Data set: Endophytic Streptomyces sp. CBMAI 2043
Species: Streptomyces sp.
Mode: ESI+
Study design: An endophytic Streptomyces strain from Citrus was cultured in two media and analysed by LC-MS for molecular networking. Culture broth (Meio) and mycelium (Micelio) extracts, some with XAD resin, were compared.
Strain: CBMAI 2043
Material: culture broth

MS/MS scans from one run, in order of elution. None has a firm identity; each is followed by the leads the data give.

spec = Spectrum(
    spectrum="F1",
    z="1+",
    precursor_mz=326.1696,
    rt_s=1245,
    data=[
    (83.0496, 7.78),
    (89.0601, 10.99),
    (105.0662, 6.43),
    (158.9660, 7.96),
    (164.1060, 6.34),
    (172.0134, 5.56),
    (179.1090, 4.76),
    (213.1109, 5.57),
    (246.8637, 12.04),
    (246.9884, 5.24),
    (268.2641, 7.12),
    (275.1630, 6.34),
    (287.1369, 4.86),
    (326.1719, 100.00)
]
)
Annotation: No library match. Formula: undetermined. Small ions: 105.0662 C3H9N2O2+, 89.0601 C4H9O2+, 83.0496 C5H7O+. Commonly read as 89.0601 (polyethylene glycol unit), though other structures fit.

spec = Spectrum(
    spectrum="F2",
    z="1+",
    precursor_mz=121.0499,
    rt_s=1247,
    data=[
    (52.0209, 7.15),
    (55.0538, 2.16),
    (56.9634, 11.89),
    (67.0289, 20.46, "C3H3N2+ (loss of C2H2N2)"),
    (80.0490, 5.17),
    (81.0698, 1.18),
    (83.0855, 1.71),
    (91.0519, 5.42),
    (94.0402, 35.94, "C4H4N3+ (loss of HCN)"),
    (95.0424, 3.91),
    (104.0235, 1.29),
    (107.0739, 10.34),
    (110.0815, 1.73),
    (121.0508, 100.00, "C5H5N4+ precursor")
]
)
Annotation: Likely Purine, c1ncc2nc[nH]c2n1 (C5H4N4, [M+H]+). A better scan would help confirm this.
Possible structures for C5H4N4 [M+H]+ (probability): 0.80 Purine, c1ncc2nc[nH]c2n1 | 0.20 none of these

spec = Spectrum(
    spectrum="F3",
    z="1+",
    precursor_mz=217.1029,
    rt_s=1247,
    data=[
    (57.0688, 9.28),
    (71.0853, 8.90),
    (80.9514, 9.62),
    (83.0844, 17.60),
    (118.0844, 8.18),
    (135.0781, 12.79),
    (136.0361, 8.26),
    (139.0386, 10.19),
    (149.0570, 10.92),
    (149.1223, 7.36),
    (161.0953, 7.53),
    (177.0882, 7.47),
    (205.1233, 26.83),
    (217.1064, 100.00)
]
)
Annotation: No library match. Formula: undetermined. Small ions: 71.0853 C5H11+.

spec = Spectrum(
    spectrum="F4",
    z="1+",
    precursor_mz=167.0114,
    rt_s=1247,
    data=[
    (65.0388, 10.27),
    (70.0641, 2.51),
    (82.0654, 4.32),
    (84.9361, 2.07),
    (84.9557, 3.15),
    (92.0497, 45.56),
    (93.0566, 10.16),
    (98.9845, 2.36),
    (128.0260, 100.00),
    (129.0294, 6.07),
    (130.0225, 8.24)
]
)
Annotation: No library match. Formula: undetermined. Small ions: 92.0497 C6H6N+.

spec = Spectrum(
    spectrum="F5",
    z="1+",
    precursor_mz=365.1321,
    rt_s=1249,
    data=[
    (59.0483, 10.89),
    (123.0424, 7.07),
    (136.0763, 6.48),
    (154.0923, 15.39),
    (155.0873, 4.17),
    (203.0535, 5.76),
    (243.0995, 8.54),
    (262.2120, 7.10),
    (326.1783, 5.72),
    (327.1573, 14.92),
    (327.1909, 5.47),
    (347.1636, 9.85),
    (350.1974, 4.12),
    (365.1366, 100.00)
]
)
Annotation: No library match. Formula: undetermined. Small ions: 136.0763 C8H10NO+. Commonly read as 136.0763 (tyrosine immonium), though other structures fit.

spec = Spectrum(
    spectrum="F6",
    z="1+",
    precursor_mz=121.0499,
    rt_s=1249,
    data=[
    (52.0193, 1.98),
    (56.0486, 2.43),
    (56.9654, 11.13),
    (61.9082, 2.14),
    (67.0282, 9.61, "C3H3N2+ (loss of C2H2N2)"),
    (67.0534, 2.15),
    (69.0441, 4.35),
    (79.0533, 2.72),
    (80.0519, 2.45),
    (82.0630, 3.20),
    (83.0487, 4.57),
    (83.0582, 5.09),
    (94.0405, 25.37, "C4H4N3+ (loss of HCN)"),
    (121.0507, 100.00, "C5H5N4+ precursor")
]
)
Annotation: Likely Purine, c1ncc2nc[nH]c2n1 (C5H4N4, [M+H]+). A better scan would help confirm this.
Possible structures for C5H4N4 [M+H]+ (probability): 0.80 Purine, c1ncc2nc[nH]c2n1 | 0.20 none of these

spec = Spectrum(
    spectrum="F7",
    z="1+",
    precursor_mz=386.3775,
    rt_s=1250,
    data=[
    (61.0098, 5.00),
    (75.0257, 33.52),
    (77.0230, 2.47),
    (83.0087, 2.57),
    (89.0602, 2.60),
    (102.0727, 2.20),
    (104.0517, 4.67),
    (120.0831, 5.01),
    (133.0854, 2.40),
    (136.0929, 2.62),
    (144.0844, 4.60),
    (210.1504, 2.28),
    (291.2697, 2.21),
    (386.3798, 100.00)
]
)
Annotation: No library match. Formula: undetermined. Small ions: 89.0602 C4H9O2+, 77.0230 C2H5O3+.

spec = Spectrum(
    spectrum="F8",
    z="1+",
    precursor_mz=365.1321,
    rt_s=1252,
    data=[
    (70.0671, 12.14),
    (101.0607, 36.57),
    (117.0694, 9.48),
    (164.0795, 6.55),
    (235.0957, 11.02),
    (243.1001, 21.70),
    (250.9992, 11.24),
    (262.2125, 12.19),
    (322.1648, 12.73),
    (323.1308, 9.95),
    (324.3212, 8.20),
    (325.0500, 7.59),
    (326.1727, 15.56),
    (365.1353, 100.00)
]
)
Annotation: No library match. Formula: undetermined. Small ions: 117.0694 C9H9+.

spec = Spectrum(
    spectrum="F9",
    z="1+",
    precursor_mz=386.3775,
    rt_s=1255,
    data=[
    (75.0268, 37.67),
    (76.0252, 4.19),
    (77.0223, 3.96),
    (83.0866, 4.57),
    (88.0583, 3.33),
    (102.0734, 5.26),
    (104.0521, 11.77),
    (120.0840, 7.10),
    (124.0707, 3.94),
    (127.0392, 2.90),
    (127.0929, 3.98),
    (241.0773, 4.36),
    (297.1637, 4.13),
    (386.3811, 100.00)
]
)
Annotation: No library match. Formula: undetermined. Small ions: 127.0392 C6H7O3+.

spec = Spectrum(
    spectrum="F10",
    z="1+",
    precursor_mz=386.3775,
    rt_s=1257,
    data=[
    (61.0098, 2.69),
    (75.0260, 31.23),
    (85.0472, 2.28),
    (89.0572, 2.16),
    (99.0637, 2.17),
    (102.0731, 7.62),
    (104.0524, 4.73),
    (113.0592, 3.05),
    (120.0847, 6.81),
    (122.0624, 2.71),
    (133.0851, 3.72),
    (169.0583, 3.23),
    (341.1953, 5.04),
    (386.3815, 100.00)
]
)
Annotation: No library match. Formula: undetermined.

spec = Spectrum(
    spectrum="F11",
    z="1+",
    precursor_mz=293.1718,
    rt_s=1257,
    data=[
    (57.0692, 32.25, "C4H9+"),
    (81.0704, 9.16, "C6H9+"),
    (83.0848, 15.01, "C6H11+"),
    (111.0441, 21.69, "C6H7O2+"),
    (139.1100, 9.32),
    (153.0553, 25.24, "C8H9O3+"),
    (181.0501, 36.55, "C9H9O4+"),
    (182.0531, 9.92),
    (191.1052, 21.46),
    (195.1013, 12.46, "C11H15O3+ (loss of C6H10O)"),
    (209.1194, 35.62),
    (219.1004, 19.15),
    (237.1125, 36.11, "C13H17O4+ (loss of C4H8)"),
    (293.1742, 100.00, "C17H25O4+ precursor")
]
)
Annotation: C17H25O4+; most likely C17H24O4 as [M+H]+. No structure assigned. A better scan would help confirm this.

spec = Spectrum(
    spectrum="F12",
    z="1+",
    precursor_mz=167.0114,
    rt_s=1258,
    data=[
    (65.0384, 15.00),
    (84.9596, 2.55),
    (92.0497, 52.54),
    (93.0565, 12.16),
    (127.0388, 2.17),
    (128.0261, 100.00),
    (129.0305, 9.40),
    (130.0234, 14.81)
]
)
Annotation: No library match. Formula: undetermined. Small ions: 92.0497 C6H6N+.

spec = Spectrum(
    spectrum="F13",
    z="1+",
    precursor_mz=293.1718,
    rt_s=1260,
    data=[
    (55.0541, 15.92, "C4H7+"),
    (57.0699, 56.59, "C4H9+"),
    (81.0701, 17.38, "C6H9+"),
    (97.0643, 17.03, "C6H9O+"),
    (107.0855, 14.65, "C8H11+"),
    (109.0280, 14.58, "C6H5O2+"),
    (111.0452, 28.78, "C6H7O2+"),
    (153.0535, 20.20),
    (163.0377, 20.42),
    (181.0497, 74.37, "C9H9O4+"),
    (195.1019, 13.83, "C11H15O3+ (loss of C6H10O)"),
    (209.1169, 69.82, "C12H17O3+ (loss of C5H8O)"),
    (237.1127, 28.81, "C13H17O4+ (loss of C4H8)"),
    (293.1751, 100.00, "C17H25O4+ precursor")
]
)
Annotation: C17H25O4+; most likely C17H24O4 as [M+H]+. No structure assigned. A better scan would help confirm this.

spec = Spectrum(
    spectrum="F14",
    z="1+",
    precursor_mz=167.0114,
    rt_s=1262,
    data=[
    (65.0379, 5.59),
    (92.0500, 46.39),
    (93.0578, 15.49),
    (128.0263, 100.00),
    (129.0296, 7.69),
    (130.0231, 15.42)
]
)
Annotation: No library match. Formula: undetermined.

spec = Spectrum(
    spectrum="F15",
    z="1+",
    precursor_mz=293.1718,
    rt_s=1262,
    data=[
    (57.0702, 55.27, "C4H9+"),
    (85.0296, 10.05),
    (111.0444, 32.86, "C6H7O2+"),
    (125.0592, 12.67, "C7H9O2+"),
    (153.0551, 25.71, "C8H9O3+"),
    (170.1603, 7.79),
    (181.0495, 27.64, "C9H9O4+"),
    (191.1055, 20.08),
    (195.1016, 15.41, "C11H15O3+ (loss of C6H10O)"),
    (209.1175, 36.89, "C12H17O3+ (loss of C5H8O)"),
    (219.1038, 12.50),
    (237.1122, 23.55, "C13H17O4+ (loss of C4H8)"),
    (238.1185, 11.69),
    (293.1741, 100.00, "C17H25O4+ precursor")
]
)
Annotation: C17H25O4+; most likely C17H24O4 as [M+H]+. No structure assigned. A better scan would help confirm this.
